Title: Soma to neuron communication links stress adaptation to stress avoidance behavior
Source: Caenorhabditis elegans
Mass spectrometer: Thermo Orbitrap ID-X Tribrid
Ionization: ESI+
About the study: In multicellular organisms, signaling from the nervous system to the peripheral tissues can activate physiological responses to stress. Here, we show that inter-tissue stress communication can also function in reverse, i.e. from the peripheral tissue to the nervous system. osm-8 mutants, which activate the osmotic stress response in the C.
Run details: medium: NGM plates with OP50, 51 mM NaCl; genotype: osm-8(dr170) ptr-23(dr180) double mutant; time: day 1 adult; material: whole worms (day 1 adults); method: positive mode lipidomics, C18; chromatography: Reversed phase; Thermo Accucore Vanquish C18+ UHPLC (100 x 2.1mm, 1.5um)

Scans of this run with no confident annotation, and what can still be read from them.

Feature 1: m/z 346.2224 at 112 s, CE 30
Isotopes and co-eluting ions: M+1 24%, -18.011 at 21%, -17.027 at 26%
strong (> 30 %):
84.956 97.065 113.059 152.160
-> Best ion formula, uncertain: C17H32NO6+. A better scan would help confirm this.
Fragment ions: 113.059 = C6H9O2+; 97.065 = C6H9O+

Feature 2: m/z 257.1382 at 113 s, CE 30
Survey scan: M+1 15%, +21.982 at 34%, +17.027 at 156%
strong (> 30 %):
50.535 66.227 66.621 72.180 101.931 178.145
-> Best ion formula, uncertain: C13H21O5+. This ion alone may not settle the call. Much of the strong signal is not assigned to this ion.

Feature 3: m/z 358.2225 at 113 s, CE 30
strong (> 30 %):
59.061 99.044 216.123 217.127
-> Best ion formula, uncertain: C18H32NO6+. A better scan would help confirm this. The spectrum may be mixed.
Fragment ions: 216.123 = C10H18NO4+; 99.044 = C5H7O2+

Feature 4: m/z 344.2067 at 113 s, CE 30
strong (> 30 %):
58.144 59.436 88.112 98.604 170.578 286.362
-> Best ion formula, uncertain: C17H30NO6+. This ion alone may not settle the call. Much of the strong signal is not assigned to this ion. The spectrum may be mixed.

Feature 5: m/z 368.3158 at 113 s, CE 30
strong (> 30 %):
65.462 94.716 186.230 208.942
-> Best ion formula, uncertain: C22H42NO3+. A better scan would help confirm this. Much of the strong signal is not assigned to this ion. The spectrum may be mixed.

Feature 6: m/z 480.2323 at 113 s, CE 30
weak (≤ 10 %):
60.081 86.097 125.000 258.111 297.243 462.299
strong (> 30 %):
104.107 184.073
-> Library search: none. No confident formula. Low-mass fragments fit 104.107 C5H14NO+, 86.097 C5H12N+. Often a marker: 104.107 (choline); isomers are possible. The spectrum may be mixed.

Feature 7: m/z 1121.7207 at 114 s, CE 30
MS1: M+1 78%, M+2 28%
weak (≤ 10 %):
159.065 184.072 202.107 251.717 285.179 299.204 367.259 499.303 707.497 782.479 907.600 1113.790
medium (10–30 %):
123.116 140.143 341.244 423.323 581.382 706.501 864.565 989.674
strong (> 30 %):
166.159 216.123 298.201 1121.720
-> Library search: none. No confident formula. Low-mass fragments fit 166.159 C11H20N+, 159.065 C7H11O4+, 140.143 C9H18N+, 123.116 C9H15+.

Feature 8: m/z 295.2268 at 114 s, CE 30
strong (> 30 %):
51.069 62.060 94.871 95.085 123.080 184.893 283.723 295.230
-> Best ion formula, uncertain: C18H31O3+. A better scan would help confirm this. The spectrum may be mixed.

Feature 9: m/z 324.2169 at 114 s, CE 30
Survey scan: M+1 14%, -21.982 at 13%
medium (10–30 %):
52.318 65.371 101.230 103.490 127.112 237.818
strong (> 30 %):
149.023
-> Best ion formula, uncertain: C18H30NO4+. Likely class: Benzene and substituted derivatives.
Fragment ions: 149.023 = C8H5O3+; 127.112 = C8H15O+

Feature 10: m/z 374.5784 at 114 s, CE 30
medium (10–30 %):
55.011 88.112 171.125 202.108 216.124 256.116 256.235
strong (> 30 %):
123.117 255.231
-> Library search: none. No confident formula. Low-mass fragments fit 123.117 C9H15+, 88.112 C5H14N+. The spectrum may be mixed.

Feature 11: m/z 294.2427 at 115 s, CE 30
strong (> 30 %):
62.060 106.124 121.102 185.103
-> A weak lead: NAE 16:3, C18H31NO2, [M+H]+. The spectrum may be mixed.
Fragment ions: 121.102 = C9H13+; 62.060 = C2H8NO+

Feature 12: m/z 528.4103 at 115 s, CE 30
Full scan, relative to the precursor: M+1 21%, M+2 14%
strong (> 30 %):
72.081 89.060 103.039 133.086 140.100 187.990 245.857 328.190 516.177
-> Best ion formula, uncertain: C26H58NO9+.
Fragment ions: 133.086 = C6H13O3+; 103.039 = C4H7O3+; 89.060 = C4H9O2+

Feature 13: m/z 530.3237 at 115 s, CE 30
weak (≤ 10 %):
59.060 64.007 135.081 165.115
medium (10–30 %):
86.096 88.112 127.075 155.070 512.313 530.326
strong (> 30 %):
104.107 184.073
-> A weak lead: LPC 19:4, C27H48NO7P, [M+H]+. The spectrum may be mixed.
Fragment ions: 530.326 = C27H49NO7P+ precursor; 512.313 = C27H47NO6P+ (H2O lost); 184.073 = C5H15NO4P+; 155.070 = C8H11O3+; 135.081 = C9H11O+; 127.075 = C7H11O2+; 104.107 = C5H14NO+; 88.112 = C5H14N+; 86.096 = C5H12N+

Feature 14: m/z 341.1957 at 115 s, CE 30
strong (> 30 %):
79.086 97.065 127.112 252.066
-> Best ion formula, uncertain: C18H29O6+. A better scan would help confirm this. The spectrum may be mixed.
Fragment ions: 127.112 = C8H15O+; 97.065 = C6H9O+

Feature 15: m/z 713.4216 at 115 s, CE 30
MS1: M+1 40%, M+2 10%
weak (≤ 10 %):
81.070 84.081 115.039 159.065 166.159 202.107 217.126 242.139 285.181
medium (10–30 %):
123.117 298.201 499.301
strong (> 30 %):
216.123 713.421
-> Best ion formula, uncertain: C36H61N2O12+.
Fragment ions: 713.421 = C36H61N2O12+ precursor; 499.301 = C25H43N2O8+; 298.201 = C16H28NO4+; 285.181 = C14H25N2O4+; 242.139 = C12H20NO4+; 216.123 = C10H18NO4+; 166.159 = C11H20N+; 159.065 = C7H11O4+; 123.117 = C9H15+; 84.081 = C5H10N+

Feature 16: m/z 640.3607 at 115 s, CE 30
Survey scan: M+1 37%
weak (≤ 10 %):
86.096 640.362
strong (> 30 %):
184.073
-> Best ion formula, uncertain: C33H55NO9P+.
Fragment ions: 640.362 = C33H55NO9P+ precursor; 184.073 = C5H15NO4P+

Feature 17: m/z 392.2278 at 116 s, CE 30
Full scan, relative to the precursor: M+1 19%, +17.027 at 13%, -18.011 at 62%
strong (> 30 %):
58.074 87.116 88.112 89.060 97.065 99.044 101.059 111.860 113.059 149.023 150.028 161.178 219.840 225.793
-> Best ion formula, uncertain: C18H34NO8+. A better scan would help confirm this.
Fragment ions: 149.023 = C8H5O3+; 113.059 = C6H9O2+; 101.059 = C5H9O2+; 99.044 = C5H7O2+; 97.065 = C6H9O+; 89.060 = C4H9O2+; 88.112 = C5H14N+

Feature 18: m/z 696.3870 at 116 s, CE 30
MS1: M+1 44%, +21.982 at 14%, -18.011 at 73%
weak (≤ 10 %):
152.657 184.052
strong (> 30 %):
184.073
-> Best ion formula, uncertain: C34H60NNaO10P+. This ion alone may not settle the call.

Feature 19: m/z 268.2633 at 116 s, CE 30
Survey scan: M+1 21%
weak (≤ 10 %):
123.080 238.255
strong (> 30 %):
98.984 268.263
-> Best ion formula, uncertain: C17H34NO+. A better scan would help confirm this.
